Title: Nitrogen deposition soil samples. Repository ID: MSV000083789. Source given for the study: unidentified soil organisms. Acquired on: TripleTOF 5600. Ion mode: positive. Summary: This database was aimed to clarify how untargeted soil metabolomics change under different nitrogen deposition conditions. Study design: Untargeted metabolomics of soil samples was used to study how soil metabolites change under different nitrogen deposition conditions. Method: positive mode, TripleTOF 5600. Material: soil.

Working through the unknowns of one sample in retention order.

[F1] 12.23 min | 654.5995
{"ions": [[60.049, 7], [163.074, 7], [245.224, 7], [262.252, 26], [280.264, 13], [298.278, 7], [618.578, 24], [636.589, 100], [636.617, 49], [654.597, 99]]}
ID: Tentatively the lipid Cer 40:1;O4 (C40H79NO5, [M+H]+). Estimated probability 0.63.
Peaks:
- m/z 654.597 precursor
- m/z 636.589 C40H78NO4+
- m/z 618.578 C40H76NO3+
- m/z 280.264 C18H34NO+
- m/z 262.252 C18H32N+
- m/z 163.074 C10H11O2+

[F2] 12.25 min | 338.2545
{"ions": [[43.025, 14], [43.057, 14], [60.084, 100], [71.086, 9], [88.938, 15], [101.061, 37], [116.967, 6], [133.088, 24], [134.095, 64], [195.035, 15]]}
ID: Low-mass fragments fit 101.061 C5H9O2+, 71.086 C5H11+.

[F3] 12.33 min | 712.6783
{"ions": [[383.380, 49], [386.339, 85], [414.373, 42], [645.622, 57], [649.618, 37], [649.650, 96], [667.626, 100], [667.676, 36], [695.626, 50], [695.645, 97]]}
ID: Losses from the precursor: C2H7N to 667.626.

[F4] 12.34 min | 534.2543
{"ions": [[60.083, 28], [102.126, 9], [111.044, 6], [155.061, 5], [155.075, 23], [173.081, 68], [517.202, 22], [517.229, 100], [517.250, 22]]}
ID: Losses from the precursor: NH3 to 517.229.

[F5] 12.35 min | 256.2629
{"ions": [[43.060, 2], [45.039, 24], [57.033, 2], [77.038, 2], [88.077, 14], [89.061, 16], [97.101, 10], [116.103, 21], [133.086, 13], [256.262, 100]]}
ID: Ion formula probably C16H34NO+.

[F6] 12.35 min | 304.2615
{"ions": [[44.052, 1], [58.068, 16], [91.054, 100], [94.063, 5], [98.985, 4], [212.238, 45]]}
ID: Tentatively the lipid FA 18:1 amide (C18H35NO, [M+Na]+). Another ion of the same compound would help confirm this. Estimated probability 0.63.
Peaks:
- m/z 212.238 C14H30N+
- m/z 94.063 C4H9NNa+
- m/z 91.054 C7H7+

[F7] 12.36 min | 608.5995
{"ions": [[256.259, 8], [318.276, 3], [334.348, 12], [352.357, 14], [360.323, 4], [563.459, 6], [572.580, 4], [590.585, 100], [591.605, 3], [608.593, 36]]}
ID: Tentatively the lipid Cer 39:1;O2 (C39H77NO3, [M+H]+). Estimated probability 0.59.
Peaks:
- m/z 608.593 precursor
- m/z 590.585 C39H76NO2+
- m/z 572.580 C39H74NO+
- m/z 352.357 C23H46NO+
- m/z 334.348 C23H44N+

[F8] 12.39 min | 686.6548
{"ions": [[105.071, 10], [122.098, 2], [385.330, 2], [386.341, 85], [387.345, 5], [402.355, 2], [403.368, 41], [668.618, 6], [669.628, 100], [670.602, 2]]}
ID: C44H84N3O2+; most likely C44H80N2O2 as [M+NH4]+. No structure assigned. Estimated probability 0.80.
Structure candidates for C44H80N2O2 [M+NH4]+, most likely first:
- CCCCCCCCCCCCCCCCCC(=O)NCc1cccc(CNC(=O)CCCCCCCCCCCCCCCCC)c1: 0.48
- CCCCCCCCCCCCCCCCCC(=O)NCc1ccc(CNC(=O)CCCCCCCCCCCCCCCCC)cc1: 0.03
- other: 0.49
Peaks:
- m/z 669.628 C44H81N2O2+
- m/z 403.368 C26H47N2O+
- m/z 386.341 C26H44NO+
- m/z 105.071 C8H9+

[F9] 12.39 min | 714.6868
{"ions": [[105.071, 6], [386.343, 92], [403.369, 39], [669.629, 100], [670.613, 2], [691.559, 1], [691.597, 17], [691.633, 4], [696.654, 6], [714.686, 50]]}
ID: Tentative formulas, best first: C46H88N3O2+ (73% of fragment height). Losses from the precursor: C2H7N to 669.629. Low-mass fragments fit 105.071 C8H9+.

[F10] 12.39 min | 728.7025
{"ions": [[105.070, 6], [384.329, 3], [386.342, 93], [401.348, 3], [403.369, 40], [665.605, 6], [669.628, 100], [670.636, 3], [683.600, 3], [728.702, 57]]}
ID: Losses from the precursor: C3H9N to 669.628. Low-mass fragments fit 105.070 C8H9+.

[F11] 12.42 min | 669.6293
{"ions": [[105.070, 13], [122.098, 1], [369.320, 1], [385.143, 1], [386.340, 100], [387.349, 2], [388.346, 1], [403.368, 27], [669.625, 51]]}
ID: Tentatively CCCCCCCCCCCCCCCCCC(=O)NCc1cccc(CNC(=O)CCCCCCCCCCCCCCCCC)c1 or a related isomer (C44H80N2O2, [M+H]+). Estimated probability 0.61.
Structure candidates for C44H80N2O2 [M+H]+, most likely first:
- CCCCCCCCCCCCCCCCCC(=O)NCc1cccc(CNC(=O)CCCCCCCCCCCCCCCCC)c1: 0.61
- other: 0.39
Peaks:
- m/z 669.625 precursor
- m/z 403.368 C26H47N2O+
- m/z 386.340 C26H44NO+
- m/z 105.070 C8H9+

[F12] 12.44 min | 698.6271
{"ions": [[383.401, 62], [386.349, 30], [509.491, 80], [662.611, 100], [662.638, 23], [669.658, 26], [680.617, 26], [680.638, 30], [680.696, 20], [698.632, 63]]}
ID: Ion formula probably C42H84NO6+. Estimated probability 0.61.
Peaks:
- m/z 698.632 precursor
- m/z 680.617 C42H82NO5+
- m/z 662.611 C42H80NO4+
- m/z 509.491 C33H65O3+

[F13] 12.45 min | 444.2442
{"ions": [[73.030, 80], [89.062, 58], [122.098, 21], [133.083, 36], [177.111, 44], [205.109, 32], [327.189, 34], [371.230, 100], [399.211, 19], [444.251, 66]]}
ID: Low-mass fragments fit 73.030 C3H5O2+.

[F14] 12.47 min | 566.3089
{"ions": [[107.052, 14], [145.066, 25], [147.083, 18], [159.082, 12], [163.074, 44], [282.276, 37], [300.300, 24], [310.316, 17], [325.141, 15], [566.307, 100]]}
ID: No confident match or formula.

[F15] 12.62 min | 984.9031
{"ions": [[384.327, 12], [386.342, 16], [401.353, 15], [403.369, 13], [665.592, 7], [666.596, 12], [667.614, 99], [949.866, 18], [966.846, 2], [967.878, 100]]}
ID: Losses from the precursor: NH3 to 967.878, H2O + NH3 to 949.866.

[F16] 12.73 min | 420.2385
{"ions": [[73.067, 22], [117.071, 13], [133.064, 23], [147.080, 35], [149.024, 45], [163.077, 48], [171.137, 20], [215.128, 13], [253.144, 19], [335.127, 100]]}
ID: No confident match or formula.

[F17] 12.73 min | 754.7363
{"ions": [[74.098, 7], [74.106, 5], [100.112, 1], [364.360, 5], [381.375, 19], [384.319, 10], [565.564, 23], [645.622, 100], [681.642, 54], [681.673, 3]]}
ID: Tentative formulas, best first: C51H96NO2+ (61% of fragment height). Low-mass fragments fit 74.098 C4H12N+.

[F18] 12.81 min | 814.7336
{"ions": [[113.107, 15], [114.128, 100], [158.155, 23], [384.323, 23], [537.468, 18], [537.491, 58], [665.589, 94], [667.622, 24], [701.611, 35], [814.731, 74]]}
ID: Low-mass fragments fit 158.155 C9H20NO+, 114.128 C7H16N+, 113.107 C6H13N2+.

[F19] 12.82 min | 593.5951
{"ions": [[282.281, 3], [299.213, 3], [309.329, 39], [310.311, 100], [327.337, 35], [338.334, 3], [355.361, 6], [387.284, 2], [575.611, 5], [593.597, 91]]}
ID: [M+H]+ of C38H76N2O2; probably CCCCCCCCCCCCCCCCCC(=O)NCCNC(=O)CCCCCCCCCCCCCCCCC or a near isomer. Likely class: Fatty Acyls. Estimated probability 0.74.
Structure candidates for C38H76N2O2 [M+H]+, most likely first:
- CCCCCCCCCCCCCCCCCC(=O)NCCNC(=O)CCCCCCCCCCCCCCCCC: 0.74
- other: 0.26
Peaks:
- m/z 593.597 precursor
- m/z 355.361 C23H47O2+
- m/z 327.337 C20H43N2O+
- m/z 310.311 C20H40NO+
- m/z 309.329 C20H41N2+

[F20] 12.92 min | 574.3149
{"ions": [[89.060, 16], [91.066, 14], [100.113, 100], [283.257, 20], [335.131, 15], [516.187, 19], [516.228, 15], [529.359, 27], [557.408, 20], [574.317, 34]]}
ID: Low-mass fragments fit 100.113 C6H14N+, 89.060 C4H9O2+.

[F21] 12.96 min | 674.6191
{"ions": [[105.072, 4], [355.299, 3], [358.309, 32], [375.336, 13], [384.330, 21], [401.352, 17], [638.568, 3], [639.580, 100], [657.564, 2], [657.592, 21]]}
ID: Losses from the precursor: NH3 to 657.592, H2O + NH3 to 639.580.

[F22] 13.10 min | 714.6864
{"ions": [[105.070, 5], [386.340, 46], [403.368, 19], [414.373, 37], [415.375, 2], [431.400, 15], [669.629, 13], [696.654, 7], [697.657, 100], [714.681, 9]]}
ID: C46H88N3O2+; most likely C46H84N2O2 as [M+NH4]+. No structure assigned. Estimated probability 0.74.
Structure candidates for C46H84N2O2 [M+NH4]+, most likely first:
- CCCCCCCCCCCCCCCCCCCC(=O)NCc1cccc(CNC(=O)CCCCCCCCCCCCCCCCC)c1 (in silico): 0.16
- other: 0.84
Peaks:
- m/z 714.681 precursor
- m/z 697.657 C46H85N2O2+
- m/z 669.629 C44H81N2O2+
- m/z 431.400 C28H51N2O+
- m/z 414.373 C28H48NO+
- m/z 403.368 C26H47N2O+
- m/z 386.340 C26H44NO+
- m/z 105.070 C8H9+

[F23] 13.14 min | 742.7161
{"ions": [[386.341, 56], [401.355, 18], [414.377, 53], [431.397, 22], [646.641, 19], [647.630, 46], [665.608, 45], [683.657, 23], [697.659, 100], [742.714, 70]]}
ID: Losses from the precursor: C2H7N to 697.659.

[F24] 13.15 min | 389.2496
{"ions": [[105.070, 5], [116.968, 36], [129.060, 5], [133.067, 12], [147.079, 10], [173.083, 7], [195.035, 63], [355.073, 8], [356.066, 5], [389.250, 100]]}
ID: Ion formula probably C18H38NaO7+. Another ion of the same compound would help confirm this.

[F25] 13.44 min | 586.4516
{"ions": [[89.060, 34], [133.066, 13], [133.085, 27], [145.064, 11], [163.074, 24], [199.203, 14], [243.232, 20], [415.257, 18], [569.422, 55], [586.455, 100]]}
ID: Ion formula probably C29H64NO10+. Estimated probability 0.58.
Peaks:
- m/z 586.455 precursor
- m/z 569.422 C29H61O10+
- m/z 415.257 C18H39O10+
- m/z 243.232 C15H31O2+
- m/z 145.064 C10H9O+
- m/z 133.085 C6H13O3+
- m/z 133.066 C9H9O+
- m/z 89.060 C4H9O2+

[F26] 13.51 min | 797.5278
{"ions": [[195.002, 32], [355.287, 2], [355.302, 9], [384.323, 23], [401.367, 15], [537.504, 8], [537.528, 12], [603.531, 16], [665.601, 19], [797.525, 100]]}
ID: Ion formula probably C42H79NaO10P+.
Peaks:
- m/z 797.525 precursor
- m/z 537.528 C35H69O3+
- m/z 355.302 C25H39O+
- m/z 355.287 C21H39O4+
- m/z 195.002 C3H9NaO6P+

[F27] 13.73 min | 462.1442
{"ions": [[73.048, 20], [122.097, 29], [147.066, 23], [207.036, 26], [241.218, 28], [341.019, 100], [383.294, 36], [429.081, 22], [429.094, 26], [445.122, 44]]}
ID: Low-mass fragments fit 122.097 C8H12N+.

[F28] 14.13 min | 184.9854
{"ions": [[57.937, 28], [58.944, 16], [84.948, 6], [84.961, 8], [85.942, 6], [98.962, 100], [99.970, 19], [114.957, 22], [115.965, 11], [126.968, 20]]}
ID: Reads as inorganic or metal-containing ion. Estimated probability 0.80.

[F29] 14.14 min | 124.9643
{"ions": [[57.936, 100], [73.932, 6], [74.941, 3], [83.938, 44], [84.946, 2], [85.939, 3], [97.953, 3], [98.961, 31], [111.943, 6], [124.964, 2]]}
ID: Reads as inorganic or metal-containing ion. Estimated probability 0.80.

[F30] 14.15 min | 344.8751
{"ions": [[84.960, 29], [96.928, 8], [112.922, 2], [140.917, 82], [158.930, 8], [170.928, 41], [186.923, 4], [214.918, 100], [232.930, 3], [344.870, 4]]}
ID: Reads as inorganic or metal-containing ion. Estimated probability 0.80.

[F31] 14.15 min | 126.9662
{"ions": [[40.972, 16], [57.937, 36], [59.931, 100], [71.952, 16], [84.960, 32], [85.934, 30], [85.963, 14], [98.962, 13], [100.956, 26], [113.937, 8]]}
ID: Reads as inorganic or metal-containing ion. Estimated probability 0.80.

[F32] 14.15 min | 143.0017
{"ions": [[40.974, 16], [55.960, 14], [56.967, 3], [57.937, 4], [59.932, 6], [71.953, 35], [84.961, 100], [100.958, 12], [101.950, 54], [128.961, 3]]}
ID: Reads as inorganic or metal-containing ion. Estimated probability 0.80.

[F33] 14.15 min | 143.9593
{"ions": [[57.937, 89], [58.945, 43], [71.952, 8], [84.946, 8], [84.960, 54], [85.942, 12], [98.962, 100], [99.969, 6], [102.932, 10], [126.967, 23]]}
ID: Reads as inorganic or metal-containing ion. Estimated probability 0.80.

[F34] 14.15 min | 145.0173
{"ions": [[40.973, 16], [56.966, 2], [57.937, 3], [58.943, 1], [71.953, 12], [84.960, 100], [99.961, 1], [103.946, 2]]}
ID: Reads as inorganic or metal-containing ion. Estimated probability 0.80.
